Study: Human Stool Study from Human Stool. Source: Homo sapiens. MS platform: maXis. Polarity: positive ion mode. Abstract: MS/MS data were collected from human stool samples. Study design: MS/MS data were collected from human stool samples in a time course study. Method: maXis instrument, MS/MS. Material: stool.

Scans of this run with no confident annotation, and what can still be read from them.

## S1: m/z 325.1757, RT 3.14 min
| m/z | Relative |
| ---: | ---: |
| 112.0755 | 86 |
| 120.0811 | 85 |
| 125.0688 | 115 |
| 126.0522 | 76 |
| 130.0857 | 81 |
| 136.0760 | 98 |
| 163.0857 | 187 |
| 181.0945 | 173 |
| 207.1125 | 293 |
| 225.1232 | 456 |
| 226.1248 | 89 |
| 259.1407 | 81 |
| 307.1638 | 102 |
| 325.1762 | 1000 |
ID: C16H25N2O5+; most likely C16H24N2O5 as [M+H]+. No structure assigned. Confidence 0.78.
Annotated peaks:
  112.0755 C6H10NO+
  120.0811 C8H10N+
  130.0857 C6H12NO2+
  136.0760 C8H10NO+
  163.0857 C9H11N2O+
  207.1125 C11H15N2O2+
  225.1232 C11H17N2O3+
  307.1638 C16H23N2O4+ (H2O lost)
  325.1762 C16H25N2O5+ (precursor)

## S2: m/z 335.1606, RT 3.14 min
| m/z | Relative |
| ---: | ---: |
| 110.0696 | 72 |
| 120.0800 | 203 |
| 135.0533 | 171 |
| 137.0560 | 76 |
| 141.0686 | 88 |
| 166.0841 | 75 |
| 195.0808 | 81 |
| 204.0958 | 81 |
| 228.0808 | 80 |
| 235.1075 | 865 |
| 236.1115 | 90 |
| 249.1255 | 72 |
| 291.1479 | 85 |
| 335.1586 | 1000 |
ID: Best ion formula, uncertain: C17H23N2O5+. Confidence 0.57.
Annotated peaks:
  120.0800 C8H10N+
  137.0560 C3H9N2O4+
  141.0686 C11H9+
  195.0808 C14H11O+
  235.1075 C12H15N2O3+
  335.1586 C17H23N2O5+ (precursor)

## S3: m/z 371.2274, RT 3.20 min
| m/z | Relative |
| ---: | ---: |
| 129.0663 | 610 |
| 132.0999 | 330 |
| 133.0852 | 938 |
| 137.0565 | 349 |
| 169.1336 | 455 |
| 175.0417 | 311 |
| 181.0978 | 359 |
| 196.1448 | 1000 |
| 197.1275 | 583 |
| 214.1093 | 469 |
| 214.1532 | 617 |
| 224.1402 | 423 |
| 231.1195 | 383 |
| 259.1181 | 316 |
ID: The ion is C16H35O9+. This scan alone may not settle the call. Some main peaks are unassigned, so the spectrum may be mixed.

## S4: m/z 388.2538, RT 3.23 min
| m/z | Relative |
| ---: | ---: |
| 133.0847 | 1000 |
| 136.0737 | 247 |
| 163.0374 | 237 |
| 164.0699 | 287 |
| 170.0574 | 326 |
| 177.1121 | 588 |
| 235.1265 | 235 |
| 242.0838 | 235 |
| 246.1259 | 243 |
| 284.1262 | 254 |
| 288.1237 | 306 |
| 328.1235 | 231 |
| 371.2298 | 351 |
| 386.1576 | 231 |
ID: Best ion formula, uncertain: C16H38NO9+.

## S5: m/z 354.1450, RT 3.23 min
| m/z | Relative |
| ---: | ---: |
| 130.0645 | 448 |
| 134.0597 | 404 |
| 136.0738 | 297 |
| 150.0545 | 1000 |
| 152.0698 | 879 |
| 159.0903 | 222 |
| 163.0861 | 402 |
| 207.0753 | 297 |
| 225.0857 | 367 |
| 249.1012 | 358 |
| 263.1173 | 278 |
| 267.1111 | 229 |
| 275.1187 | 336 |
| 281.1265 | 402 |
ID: C19H20N3O4+; most likely C19H19N3O4 as [M+H]+. No structure assigned. Confidence 0.85.
Ranked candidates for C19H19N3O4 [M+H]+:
  Cc1ncc(CO)c(C2NC(C(=O)O)Cc3c2[nH]c2ccccc32)c1O: 46%
  Cc1ncc(CO)c(C=NC(Cc2c[nH]c3ccccc23)C(=O)O)c1O: 9%
  O=C(O)C1=CC(=CC=NC(Cc2c[nH]c3ccccc23)C(=O)O)CCN1: 3%
  other: 42%
Annotated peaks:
  130.0645 C9H8N+
  134.0597 C8H8NO+
  150.0545 C8H8NO2+
  152.0698 C8H10NO2+
  159.0903 C10H11N2+
  163.0861 C9H11N2O+
  207.0753 C10H11N2O3+
  225.0857 C10H13N2O4+
  249.1012 C16H13N2O+
  263.1173 C17H15N2O+ (C2H5NO3 lost)
  267.1111 C16H15N2O2+ (C3H5NO2 lost)
  275.1187 C18H15N2O+ (CH5NO3 lost)
  281.1265 C17H17N2O2+ (C2H3NO2 lost)

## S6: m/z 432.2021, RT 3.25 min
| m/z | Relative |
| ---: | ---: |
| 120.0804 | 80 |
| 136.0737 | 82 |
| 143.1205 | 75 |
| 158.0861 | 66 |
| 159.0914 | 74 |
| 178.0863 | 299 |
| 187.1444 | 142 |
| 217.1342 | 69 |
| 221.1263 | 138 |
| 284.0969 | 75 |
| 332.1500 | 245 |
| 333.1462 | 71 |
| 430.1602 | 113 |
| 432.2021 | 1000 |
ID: By mass alone: 120.0804 C8H10N+.

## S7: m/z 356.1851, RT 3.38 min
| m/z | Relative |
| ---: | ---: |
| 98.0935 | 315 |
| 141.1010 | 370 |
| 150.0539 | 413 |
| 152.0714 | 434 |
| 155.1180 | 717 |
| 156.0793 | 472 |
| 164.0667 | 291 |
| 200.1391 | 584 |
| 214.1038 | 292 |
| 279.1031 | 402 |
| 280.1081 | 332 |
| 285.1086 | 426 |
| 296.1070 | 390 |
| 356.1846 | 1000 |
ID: Best ion formula, uncertain: C21H26NO4+.

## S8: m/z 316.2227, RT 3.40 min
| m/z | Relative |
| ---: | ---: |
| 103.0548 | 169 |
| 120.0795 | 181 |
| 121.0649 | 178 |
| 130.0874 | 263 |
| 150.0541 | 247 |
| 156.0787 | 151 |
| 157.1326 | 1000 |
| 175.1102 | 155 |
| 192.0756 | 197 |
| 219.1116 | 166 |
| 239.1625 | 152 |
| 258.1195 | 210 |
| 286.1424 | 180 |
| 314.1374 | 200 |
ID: Best ion formula, uncertain: C15H30N3O4+. This scan alone may not settle the call. Some main peaks are unassigned, so the spectrum may be mixed.

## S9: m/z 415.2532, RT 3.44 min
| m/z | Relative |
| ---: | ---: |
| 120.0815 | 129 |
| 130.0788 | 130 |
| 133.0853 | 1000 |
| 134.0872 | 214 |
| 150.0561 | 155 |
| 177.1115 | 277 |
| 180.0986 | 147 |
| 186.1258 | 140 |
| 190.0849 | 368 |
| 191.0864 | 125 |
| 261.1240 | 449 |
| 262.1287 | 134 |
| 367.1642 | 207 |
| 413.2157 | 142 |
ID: By mass alone: 120.0815 C8H10N+.

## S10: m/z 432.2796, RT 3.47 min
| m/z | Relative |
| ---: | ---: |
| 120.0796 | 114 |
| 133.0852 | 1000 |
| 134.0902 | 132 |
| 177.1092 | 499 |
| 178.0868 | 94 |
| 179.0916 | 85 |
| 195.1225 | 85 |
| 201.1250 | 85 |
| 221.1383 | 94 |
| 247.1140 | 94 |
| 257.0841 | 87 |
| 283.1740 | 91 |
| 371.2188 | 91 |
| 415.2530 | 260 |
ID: [M+NH4]+ of C18H38O10, probably Nonaethylene glycol, OCCOCCOCCOCCOCCOCCOCCOCCOCCO. This scan alone may not settle the call. Confidence 0.86.
Ranked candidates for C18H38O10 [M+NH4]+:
  Nonaethylene glycol, OCCOCCOCCOCCOCCOCCOCCOCCOCCO: 86%
  other: 14%
Annotated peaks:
  133.0852 C6H13O3+
  178.0868 C10H12NO2+
  179.0916 C7H15O5+
  195.1225 C8H19O5+
  221.1383 C10H21O5+
  283.1740 C12H27O7+
  415.2530 C18H39O10+ (NH3 lost)

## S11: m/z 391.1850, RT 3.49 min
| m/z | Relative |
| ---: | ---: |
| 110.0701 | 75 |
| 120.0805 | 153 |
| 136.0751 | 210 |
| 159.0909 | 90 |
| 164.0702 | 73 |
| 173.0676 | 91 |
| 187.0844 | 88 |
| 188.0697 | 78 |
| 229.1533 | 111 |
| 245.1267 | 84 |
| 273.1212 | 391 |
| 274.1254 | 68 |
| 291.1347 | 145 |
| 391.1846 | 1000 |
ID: Precursor loses C6H10O4 to 245.1267. By mass alone: 159.0909 C10H11N2+, 120.0805 C8H10N+.

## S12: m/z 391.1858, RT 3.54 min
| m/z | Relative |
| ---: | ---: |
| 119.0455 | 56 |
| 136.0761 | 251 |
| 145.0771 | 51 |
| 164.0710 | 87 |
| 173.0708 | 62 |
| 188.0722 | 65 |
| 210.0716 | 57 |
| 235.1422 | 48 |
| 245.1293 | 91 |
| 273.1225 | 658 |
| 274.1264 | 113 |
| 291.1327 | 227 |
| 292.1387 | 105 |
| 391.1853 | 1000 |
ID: Precursor loses C6H10O4 to 245.1293. By mass alone: 136.0761 C8H10NO+.

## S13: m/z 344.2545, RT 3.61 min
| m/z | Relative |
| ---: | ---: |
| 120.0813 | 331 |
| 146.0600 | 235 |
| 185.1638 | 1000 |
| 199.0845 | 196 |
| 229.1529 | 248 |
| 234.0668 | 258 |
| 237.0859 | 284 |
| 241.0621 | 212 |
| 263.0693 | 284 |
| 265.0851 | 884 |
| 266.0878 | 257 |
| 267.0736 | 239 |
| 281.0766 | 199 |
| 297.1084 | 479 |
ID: The ion is C17H34N3O4+. This scan alone may not settle the call. Some main peaks are unassigned, so the spectrum may be mixed.

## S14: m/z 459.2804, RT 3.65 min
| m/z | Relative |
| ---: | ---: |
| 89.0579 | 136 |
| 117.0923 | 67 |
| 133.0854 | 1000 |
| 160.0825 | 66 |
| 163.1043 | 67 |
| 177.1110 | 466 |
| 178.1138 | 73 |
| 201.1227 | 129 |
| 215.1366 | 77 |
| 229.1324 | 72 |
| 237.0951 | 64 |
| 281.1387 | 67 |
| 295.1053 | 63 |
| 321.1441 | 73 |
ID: [M+H]+ of C20H42O11, probably decaethylene glycol, OCCOCCOCCOCCOCCOCCOCCOCCOCCOCCO. Confidence 0.82.
Ranked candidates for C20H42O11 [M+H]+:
  decaethylene glycol, OCCOCCOCCOCCOCCOCCOCCOCCOCCOCCO: 82%
  other: 18%
Annotated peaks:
  133.0854 C6H13O3+
  177.1110 C8H17O4+
  237.0951 C9H17O7+

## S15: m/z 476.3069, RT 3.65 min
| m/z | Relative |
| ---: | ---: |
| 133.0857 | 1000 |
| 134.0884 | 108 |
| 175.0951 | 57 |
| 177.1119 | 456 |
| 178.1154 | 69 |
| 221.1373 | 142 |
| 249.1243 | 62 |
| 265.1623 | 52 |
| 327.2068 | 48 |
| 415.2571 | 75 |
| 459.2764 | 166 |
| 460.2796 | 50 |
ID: [M+NH4]+ of C20H42O11, probably decaethylene glycol, OCCOCCOCCOCCOCCOCCOCCOCCOCCOCCO. Confidence 0.84.
Ranked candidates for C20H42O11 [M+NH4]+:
  decaethylene glycol, OCCOCCOCCOCCOCCOCCOCCOCCOCCOCCO: 84%
  other: 16%
Annotated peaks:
  133.0857 C6H13O3+
  175.0951 C8H15O4+
  177.1119 C8H17O4+
  221.1373 C10H21O5+
  459.2764 C20H43O11+ (NH3 lost)

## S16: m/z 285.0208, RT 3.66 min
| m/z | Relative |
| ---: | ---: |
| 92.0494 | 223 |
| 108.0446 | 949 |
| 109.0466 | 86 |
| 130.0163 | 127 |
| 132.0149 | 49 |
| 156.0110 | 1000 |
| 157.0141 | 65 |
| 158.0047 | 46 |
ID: [M+H]+ of C10H9ClN4O2S, probably Sulfachloropyridazine, Nc1ccc(S(=O)(=O)Nc2ccc(Cl)nn2)cc1. Confidence 0.88.
Ranked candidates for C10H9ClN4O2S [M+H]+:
  Sulfachloropyridazine, Nc1ccc(S(=O)(=O)Nc2ccc(Cl)nn2)cc1: 88%
  Sulfaclozine, Nc1ccc(S(=O)(=O)Nc2cncc(Cl)n2)cc1: 4%
  other: 8%
Annotated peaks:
  92.0494 C6H6N+
  108.0446 C6H6NO+
  130.0163 C4H5ClN3+
  156.0110 C6H6NO2S+

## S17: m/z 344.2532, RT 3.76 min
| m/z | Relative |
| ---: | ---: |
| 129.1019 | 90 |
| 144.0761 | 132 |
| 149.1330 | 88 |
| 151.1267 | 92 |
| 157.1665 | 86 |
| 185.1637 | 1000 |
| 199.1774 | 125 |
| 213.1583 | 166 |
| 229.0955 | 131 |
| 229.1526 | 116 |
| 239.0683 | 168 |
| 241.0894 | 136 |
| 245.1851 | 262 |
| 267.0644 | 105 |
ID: C17H34N3O4+; most likely C17H33N3O4 as [M+H]+. No structure assigned. Confidence 0.74.
Ranked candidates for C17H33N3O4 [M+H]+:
  Val-Ile-Ile, CCC(C)C(NC(=O)C(NC(=O)C(N)C(C)C)C(C)CC)C(=O)O: 30%
  Val-Leu-Ile, CCC(C)C(NC(=O)C(CC(C)C)NC(=O)C(N)C(C)C)C(=O)O: 17%
  Val-Ile-Leu, CCC(C)C(NC(=O)C(N)C(C)C)C(=O)NC(CC(C)C)C(=O)O: 8%
  other: 45%
Annotated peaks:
  129.1019 C6H13N2O+
  144.0761 C5H10N3O2+
  149.1330 C11H17+
  185.1637 C10H21N2O+
  213.1583 C11H21N2O2+
  229.1526 C11H21N2O3+
  245.1851 C12H25N2O3+ (C5H9NO lost)

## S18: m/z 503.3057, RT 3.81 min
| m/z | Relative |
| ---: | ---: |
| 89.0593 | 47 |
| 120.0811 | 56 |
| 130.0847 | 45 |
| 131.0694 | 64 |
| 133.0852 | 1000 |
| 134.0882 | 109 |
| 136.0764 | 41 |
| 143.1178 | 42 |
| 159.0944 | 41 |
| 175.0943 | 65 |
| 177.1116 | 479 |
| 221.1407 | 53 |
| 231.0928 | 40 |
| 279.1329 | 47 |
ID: [M+H]+ of C22H46O12, probably undecaethylene glycol, OCCOCCOCCOCCOCCOCCOCCOCCOCCOCCOCCO. Confidence 0.85.
Ranked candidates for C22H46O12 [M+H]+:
  undecaethylene glycol, OCCOCCOCCOCCOCCOCCOCCOCCOCCOCCOCCO: 85%
  other: 15%
Annotated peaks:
  89.0593 C4H9O2+
  131.0694 C6H11O3+
  133.0852 C6H13O3+
  177.1116 C8H17O4+

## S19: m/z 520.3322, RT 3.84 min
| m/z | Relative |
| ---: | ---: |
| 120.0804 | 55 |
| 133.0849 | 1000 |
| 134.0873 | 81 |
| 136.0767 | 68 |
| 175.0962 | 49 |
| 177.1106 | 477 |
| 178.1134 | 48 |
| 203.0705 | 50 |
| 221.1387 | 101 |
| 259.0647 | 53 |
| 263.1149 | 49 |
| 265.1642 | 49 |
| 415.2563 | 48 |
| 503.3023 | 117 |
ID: [M+NH4]+ of C22H46O12, probably undecaethylene glycol, OCCOCCOCCOCCOCCOCCOCCOCCOCCOCCOCCO. Confidence 0.85.
Ranked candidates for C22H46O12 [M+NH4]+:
  undecaethylene glycol, OCCOCCOCCOCCOCCOCCOCCOCCOCCOCCOCCO: 85%
  other: 15%
Annotated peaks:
  133.0849 C6H13O3+
  175.0962 C8H15O4+
  177.1106 C8H17O4+
  203.0705 C12H11O3+
  221.1387 C10H21O5+
  259.0647 C7H15O10+
  265.1642 C12H25O6+
  503.3023 C22H47O12+ (NH3 lost)

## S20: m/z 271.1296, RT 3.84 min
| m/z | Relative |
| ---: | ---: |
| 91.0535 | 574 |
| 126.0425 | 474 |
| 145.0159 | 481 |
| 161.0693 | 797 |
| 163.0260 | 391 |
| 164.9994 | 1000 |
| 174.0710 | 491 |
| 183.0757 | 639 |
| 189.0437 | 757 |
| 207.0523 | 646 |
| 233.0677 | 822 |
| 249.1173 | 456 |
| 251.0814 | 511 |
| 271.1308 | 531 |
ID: No annotation.

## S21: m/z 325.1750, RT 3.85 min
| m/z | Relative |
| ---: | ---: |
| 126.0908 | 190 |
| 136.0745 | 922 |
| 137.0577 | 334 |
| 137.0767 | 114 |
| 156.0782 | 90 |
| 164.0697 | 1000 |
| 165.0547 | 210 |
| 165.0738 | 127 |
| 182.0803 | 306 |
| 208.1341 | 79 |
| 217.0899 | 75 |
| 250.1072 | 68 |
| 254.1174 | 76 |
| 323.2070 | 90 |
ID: Best ion formula, uncertain: C16H25N2O5+. The call may need more than this one scan. Confidence 0.69.
Annotated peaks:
  126.0908 C7H12NO+
  136.0745 C8H10NO+
  164.0697 C9H10NO2+
  165.0547 C9H9O3+
  182.0803 C9H12NO3+
  208.1341 C12H18NO2+
  250.1072 C13H16NO4+ (C3H9NO lost)
  254.1174 C16H16NO2+ (H9NO3 lost)

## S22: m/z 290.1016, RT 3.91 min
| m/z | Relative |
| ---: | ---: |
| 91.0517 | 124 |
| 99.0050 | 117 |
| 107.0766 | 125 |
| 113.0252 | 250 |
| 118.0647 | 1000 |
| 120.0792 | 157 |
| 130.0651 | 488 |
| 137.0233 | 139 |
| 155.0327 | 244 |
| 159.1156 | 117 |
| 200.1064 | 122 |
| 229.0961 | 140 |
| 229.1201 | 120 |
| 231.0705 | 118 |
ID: Best ion formula, uncertain: C15H16NO5+. Confidence 0.53.
Annotated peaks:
  118.0647 C8H8N+
  130.0651 C9H8N+
  137.0233 C7H5O3+
  155.0327 C7H7O4+
  159.1156 C12H15+
  200.1064 C13H14NO+ (C2H2O4 lost)

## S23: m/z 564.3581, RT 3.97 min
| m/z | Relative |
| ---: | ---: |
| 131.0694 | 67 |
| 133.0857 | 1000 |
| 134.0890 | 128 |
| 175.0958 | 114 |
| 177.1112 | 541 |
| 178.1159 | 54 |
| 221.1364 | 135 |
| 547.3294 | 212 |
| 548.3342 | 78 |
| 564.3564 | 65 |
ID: [M+NH4]+ of C24H50O13, probably dodecaethylene glycol, OCCOCCOCCOCCOCCOCCOCCOCCOCCOCCOCCOCCO. Confidence 0.80.
Ranked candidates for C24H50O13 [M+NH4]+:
  dodecaethylene glycol, OCCOCCOCCOCCOCCOCCOCCOCCOCCOCCOCCOCCO: 80%
  other: 20%
Annotated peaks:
  131.0694 C6H11O3+
  133.0857 C6H13O3+
  175.0958 C8H15O4+
  177.1112 C8H17O4+
  221.1364 C10H21O5+
  547.3294 C24H51O13+ (NH3 lost)
  564.3564 C24H54NO13+ (precursor)

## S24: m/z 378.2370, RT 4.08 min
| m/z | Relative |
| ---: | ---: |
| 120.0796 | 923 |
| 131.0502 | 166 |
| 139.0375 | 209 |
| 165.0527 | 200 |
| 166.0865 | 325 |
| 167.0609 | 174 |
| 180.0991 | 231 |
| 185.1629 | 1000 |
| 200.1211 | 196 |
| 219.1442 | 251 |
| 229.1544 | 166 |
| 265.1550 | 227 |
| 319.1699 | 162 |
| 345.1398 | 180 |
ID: Best ion formula, uncertain: C20H32N3O4+. This scan alone may not settle the call.

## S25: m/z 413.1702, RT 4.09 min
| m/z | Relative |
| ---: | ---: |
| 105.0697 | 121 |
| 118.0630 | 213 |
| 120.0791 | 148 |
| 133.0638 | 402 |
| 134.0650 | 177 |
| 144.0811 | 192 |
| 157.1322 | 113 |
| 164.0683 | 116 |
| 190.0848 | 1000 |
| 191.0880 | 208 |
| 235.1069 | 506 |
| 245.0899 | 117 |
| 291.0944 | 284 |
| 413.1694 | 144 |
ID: C22H25N2O6+; most likely C22H24N2O6 as [M+H]+. No structure assigned. Confidence 0.88.
Ranked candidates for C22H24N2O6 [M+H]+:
  O=C(O)CN1C(=O)C(NC(CC(O)c2ccccc2)C(=O)O)CCc2ccccc21 (in silico): 10%
  O=C(O)CN1C(=O)C(NC(CCc2cccc(O)c2)C(=O)O)CCc2ccccc21 (in silico): 4%
  O=C(O)CN1C(=O)C(NC(CCc2ccc(O)cc2)C(=O)O)CCc2ccccc21 (in silico): 4%
  other: 82%
Annotated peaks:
  105.0697 C8H9+
  133.0638 C9H9O+
  144.0811 C10H10N+
  157.1322 C8H17N2O+
  190.0848 C11H12NO2+
  235.1069 C12H15N2O3+
  245.0899 C13H13N2O3+
  413.1694 C22H25N2O6+ (precursor)

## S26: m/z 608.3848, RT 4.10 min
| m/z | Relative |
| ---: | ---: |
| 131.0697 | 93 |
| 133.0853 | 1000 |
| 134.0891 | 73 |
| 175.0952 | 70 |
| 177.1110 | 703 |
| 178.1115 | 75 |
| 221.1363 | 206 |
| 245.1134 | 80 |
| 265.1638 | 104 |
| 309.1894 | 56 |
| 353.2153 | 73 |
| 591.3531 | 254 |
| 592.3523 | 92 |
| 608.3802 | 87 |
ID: [M+NH4]+ of C26H54O14, probably HO-PEG13-OH, OCCOCCOCCOCCOCCOCCOCCOCCOCCOCCOCCOCCOCCO. Likely class: Organooxygen compounds. Confidence 0.72.
Ranked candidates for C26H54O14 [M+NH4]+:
  HO-PEG13-OH, OCCOCCOCCOCCOCCOCCOCCOCCOCCOCCOCCOCCOCCO: 72%
  other: 28%
Annotated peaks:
  131.0697 C6H11O3+
  133.0853 C6H13O3+
  175.0952 C8H15O4+
  177.1110 C8H17O4+
  221.1363 C10H21O5+
  265.1638 C12H25O6+
  309.1894 C14H29O7+
  591.3531 C26H55O14+ (NH3 lost)
  592.3523 C25H54NO14+ (CH4 lost)
  608.3802 C26H58NO14+ (precursor)

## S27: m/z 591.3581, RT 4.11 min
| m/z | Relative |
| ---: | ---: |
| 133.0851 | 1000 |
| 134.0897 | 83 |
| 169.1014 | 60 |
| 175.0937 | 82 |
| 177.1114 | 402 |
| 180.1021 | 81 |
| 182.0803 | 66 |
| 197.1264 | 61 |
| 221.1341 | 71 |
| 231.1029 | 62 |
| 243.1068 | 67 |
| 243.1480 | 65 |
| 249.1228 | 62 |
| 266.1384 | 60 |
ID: [M+H]+ of C26H54O14, probably HO-PEG13-OH, OCCOCCOCCOCCOCCOCCOCCOCCOCCOCCOCCOCCOCCO. Likely class: Organooxygen compounds. Confidence 0.85.
Ranked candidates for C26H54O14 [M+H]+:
  HO-PEG13-OH, OCCOCCOCCOCCOCCOCCOCCOCCOCCOCCOCCOCCOCCO: 85%
  other: 15%
Annotated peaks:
  133.0851 C6H13O3+
  169.1014 C13H13+
  177.1114 C8H17O4+
  231.1029 C14H15O3+
  243.1068 C8H19O8+

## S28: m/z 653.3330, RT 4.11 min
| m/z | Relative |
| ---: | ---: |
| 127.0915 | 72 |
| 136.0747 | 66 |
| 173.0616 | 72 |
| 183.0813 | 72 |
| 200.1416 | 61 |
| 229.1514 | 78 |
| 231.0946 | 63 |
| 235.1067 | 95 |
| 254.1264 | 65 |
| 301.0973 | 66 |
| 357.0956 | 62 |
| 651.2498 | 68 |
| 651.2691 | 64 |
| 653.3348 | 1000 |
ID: Best ion formula, uncertain: C28H54NaO15+. Another ion of the same compound would help confirm this.

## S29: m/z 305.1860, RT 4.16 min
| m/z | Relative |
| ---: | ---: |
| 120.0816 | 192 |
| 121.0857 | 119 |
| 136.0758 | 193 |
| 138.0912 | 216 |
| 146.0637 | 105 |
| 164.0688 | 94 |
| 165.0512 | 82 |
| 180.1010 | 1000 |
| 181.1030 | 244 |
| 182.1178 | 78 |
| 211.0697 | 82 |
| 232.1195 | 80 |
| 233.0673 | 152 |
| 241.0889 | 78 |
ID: Best ion formula, uncertain: C17H25N2O3+. Confidence 0.55.
Annotated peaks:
  120.0816 C8H10N+
  121.0857 C5H13O3+
  136.0758 C8H10NO+
  138.0912 C8H12NO+
  180.1010 C10H14NO2+
  182.1178 C10H16NO2+
